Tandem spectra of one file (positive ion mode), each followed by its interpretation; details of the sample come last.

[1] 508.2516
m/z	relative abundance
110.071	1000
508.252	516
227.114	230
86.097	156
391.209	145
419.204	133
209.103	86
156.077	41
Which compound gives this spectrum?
Likely formula C22H33N7O7 ([M+H]+, ion C22H34N7O7+). Class: Polypeptides. A better scan would help confirm this. It comes off at 1.7 min.
Candidates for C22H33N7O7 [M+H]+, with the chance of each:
0.17 CCC(C)C(NC(=O)CNC(=O)C1CCC(=O)N1)C(=O)NC(Cc1cnc[nH]1)C(=O)NC(C)C(=O)O (in silico)
0.83 something else
Assigned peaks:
508.252 = C22H34N7O7+ precursor
419.204 = C19H27N6O5+ (loss of C3H7NO2)
391.209 = C18H27N6O4+
227.114 = C9H15N4O3+
209.103 = C9H13N4O2+
156.077 = C6H10N3O2+
110.071 = C5H8N3+
86.097 = C5H12N+

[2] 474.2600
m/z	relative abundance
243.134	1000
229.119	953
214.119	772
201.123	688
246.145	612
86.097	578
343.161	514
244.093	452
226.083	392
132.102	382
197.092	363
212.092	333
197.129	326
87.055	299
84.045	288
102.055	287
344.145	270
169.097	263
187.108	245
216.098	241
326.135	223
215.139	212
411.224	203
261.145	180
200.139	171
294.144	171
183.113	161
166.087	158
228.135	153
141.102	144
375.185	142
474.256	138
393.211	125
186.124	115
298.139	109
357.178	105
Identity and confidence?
Ion formula probably C25H36N3O6+. This spectrum alone may not be enough to confirm it. It comes off at 1.7 min.
Assigned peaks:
474.256 = C25H36N3O6+ precursor
326.135 = C14H20N3O6+
298.139 = C13H20N3O5+
294.144 = C14H20N3O4+
261.145 = C11H21N2O5+
246.145 = C10H20N3O4+
244.093 = C9H14N3O5+
243.134 = C11H19N2O4+
229.119 = C10H17N2O4+
228.135 = C10H18N3O3+
226.083 = C9H12N3O4+
216.098 = C8H14N3O4+
215.139 = C10H19N2O3+
214.119 = C9H16N3O3+
212.092 = C10H14NO4+
201.123 = C9H17N2O3+
200.139 = C9H18N3O2+
197.129 = C10H17N2O2+
197.092 = C9H13N2O3+
187.108 = C8H15N2O3+
186.124 = C8H16N3O2+
183.113 = C9H15N2O2+
169.097 = C8H13N2O2+
166.087 = C9H12NO2+
141.102 = C7H13N2O+
132.102 = C6H14NO2+
102.055 = C4H8NO2+
87.055 = C3H7N2O+
86.097 = C5H12N+
84.045 = C4H6NO+

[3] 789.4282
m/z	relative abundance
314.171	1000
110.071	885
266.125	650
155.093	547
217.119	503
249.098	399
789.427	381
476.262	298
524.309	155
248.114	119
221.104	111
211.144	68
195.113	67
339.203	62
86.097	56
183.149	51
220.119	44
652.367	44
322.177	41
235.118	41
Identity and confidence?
Ion formula probably C36H57N10O10+. It comes off at 1.7 min.
Candidates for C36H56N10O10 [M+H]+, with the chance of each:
0.08 CC(C)CC(NC(=O)C1CCCN1C(=O)C(CCC(N)=O)NC(=O)C(N)Cc1cnc[nH]1)C(=O)N1CCCC1C(=O)N1CCCC1C(=O)NC(C(=O)O)C(C)O (in silico)
0.03 CCC(C)C(NC(=O)C1CCCN1C(=O)C(CCC(N)=O)NC(=O)C(N)Cc1cnc[nH]1)C(=O)N1CCCC1C(=O)N1CCCC1C(=O)NC(C(=O)O)C(C)O (in silico)
0.89 something else
Assigned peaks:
789.427 = C36H57N10O10+ precursor
652.367 = C30H50N7O9+
314.171 = C14H24N3O5+
266.125 = C11H16N5O3+
249.098 = C11H13N4O3+
248.114 = C11H14N5O2+
221.104 = C10H13N4O2+
220.119 = C10H14N5O+
217.119 = C9H17N2O4+
211.144 = C11H19N2O2+
195.113 = C10H15N2O2+
183.149 = C10H19N2O+
155.093 = C6H11N4O+
110.071 = C5H8N3+
86.097 = C5H12N+

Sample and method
The study covers: Pseudomonas, Bacillus
Mass spectrometer: Q Exactive
Preparation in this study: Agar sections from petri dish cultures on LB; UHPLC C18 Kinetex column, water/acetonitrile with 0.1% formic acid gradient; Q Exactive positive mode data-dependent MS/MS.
Time: 96 h
Medium: LB agar
Study: Pseud Bac timecourse 2
